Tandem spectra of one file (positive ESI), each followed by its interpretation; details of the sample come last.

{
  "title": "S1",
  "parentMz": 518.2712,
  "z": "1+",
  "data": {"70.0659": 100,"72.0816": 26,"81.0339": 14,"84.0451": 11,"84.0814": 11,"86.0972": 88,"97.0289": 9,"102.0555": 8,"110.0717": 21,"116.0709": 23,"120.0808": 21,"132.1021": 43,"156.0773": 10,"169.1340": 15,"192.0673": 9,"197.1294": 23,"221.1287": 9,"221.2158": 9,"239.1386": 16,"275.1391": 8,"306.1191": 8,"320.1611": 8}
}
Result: Fragments with one fitting formula: 169.1340 C9H17N2O+, 156.0773 C6H10N3O2+, 132.1021 C6H14NO2+, 120.0808 C8H10N+, 116.0709 C5H10NO2+, 110.0717 C5H8N3+, 102.0555 C4H8NO2+, 97.0289 C5H5O2+, 86.0972 C5H12N+, 84.0814 C5H10N+, 84.0451 C4H6NO+, 81.0339 C5H5O+, 72.0816 C4H10N+, 70.0659 C4H8N+. Formula: undetermined. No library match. Observed at 8.2 min.

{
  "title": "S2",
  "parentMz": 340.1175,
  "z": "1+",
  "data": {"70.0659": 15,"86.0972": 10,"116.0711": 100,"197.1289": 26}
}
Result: Fragments with one fitting formula: 116.0711 C5H10NO2+, 86.0972 C5H12N+, 70.0659 C4H8N+. Formula: undetermined. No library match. Observed at 8.2 min.

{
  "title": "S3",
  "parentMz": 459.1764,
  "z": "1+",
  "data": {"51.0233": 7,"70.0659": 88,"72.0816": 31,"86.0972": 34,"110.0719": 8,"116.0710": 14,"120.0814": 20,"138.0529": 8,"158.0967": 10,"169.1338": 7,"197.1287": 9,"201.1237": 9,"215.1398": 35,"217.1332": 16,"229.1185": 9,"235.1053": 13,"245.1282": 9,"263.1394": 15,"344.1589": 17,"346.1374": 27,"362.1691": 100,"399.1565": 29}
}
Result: Neutral losses: C2H4O2 to 399.1565. Fragments with one fitting formula: 158.0967 C11H12N+, 120.0814 C8H10N+, 116.0710 C5H10NO2+, 110.0719 C5H8N3+, 86.0972 C5H12N+, 70.0659 C4H8N+, 51.0233 C4H3+. Formula: undetermined. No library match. Observed at 8.2 min.

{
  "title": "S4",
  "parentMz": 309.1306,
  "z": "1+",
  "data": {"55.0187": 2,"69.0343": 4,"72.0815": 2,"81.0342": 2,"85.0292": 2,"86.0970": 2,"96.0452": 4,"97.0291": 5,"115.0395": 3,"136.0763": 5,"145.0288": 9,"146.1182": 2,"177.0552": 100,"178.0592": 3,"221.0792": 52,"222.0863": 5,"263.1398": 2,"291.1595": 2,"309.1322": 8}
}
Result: Formula: undetermined. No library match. Observed at 8.2 min.

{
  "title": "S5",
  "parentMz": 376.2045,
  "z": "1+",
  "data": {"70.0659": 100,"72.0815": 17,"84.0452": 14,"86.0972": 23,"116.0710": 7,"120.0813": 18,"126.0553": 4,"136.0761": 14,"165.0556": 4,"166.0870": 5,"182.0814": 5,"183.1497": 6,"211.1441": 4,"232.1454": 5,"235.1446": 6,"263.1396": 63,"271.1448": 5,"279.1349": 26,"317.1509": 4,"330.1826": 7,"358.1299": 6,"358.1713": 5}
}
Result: Fragments with one fitting formula: 166.0870 C9H12NO2+, 136.0761 C8H10NO+, 120.0813 C8H10N+, 116.0710 C5H10NO2+, 86.0972 C5H12N+, 84.0452 C4H6NO+, 72.0815 C4H10N+, 70.0659 C4H8N+. Formula: undetermined. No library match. Observed at 8.2 min.

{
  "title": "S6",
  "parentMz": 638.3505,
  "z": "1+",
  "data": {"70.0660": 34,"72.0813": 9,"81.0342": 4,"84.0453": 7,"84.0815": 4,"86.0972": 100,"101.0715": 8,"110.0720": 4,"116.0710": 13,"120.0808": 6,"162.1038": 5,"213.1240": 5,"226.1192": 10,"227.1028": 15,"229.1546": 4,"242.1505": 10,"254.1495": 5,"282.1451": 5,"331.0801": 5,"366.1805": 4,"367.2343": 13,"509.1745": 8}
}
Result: Fragments with one fitting formula: 120.0808 C8H10N+, 116.0710 C5H10NO2+, 101.0715 C4H9N2O+, 86.0972 C5H12N+, 84.0453 C4H6NO+, 72.0813 C4H10N+. Formula: undetermined. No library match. Observed at 8.2 min.

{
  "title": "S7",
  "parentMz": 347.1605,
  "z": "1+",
  "data": {"70.0659": [26, "C4H8N+"],"72.0817": [7, "C4H10N+"],"81.0343": [6, "C5H5O+"],"86.0972": [16, "C5H12N+"],"116.0714": [6, "C5H10NO2+"],"120.0814": [8, "C8H10N+"],"128.1075": [8, "C7H14NO+"],"132.1030": [9, "C6H14NO2+"],"154.0857": 6,"186.0921": [24, "C12H12NO+"],"188.0921": [22, "C8H14NO4+"],"216.1029": [6, "C13H14NO2+"],"234.0928": [8, "C16H12NO+"],"250.1082": [15, "C13H16NO4+"],"257.0930": [9, "C14H13N2O3+"],"287.1424": 7,"288.1249": [10, "C16H18NO4+"],"301.1208": 7,"329.1153": 10,"329.1513": [11, "C18H21N2O4+"],"330.1425": 7,"347.1614": [100, "C18H23N2O5+ precursor"]}
}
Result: Best ion formula, uncertain: C18H23N2O5+. A better scan would help confirm this. Confidence 0.64. Observed at 8.2 min.

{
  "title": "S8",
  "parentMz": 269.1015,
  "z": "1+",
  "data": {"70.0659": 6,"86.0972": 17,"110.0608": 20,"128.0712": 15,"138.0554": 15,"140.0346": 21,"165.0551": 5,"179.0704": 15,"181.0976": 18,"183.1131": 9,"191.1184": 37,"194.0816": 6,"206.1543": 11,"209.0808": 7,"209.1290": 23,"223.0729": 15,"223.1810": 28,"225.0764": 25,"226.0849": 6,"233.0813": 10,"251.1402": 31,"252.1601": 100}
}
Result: Fragments with one fitting formula: 138.0554 C7H8NO2+, 128.0712 C6H10NO2+, 110.0608 C6H8NO+, 86.0972 C5H12N+, 70.0659 C4H8N+. Formula: undetermined. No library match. Observed at 8.2 min.

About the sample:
Source given for the study: cereal vinegar sediment (food)
Acquired on: Q Exactive HF-X
Method: positive mode, HSS T3, Q Exactive HF-X
Material: cereal vinegar sediment
Extract: 80% methanol
Study: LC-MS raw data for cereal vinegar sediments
Keywords: cereal vinegar sediment, LC-MS
MassIVE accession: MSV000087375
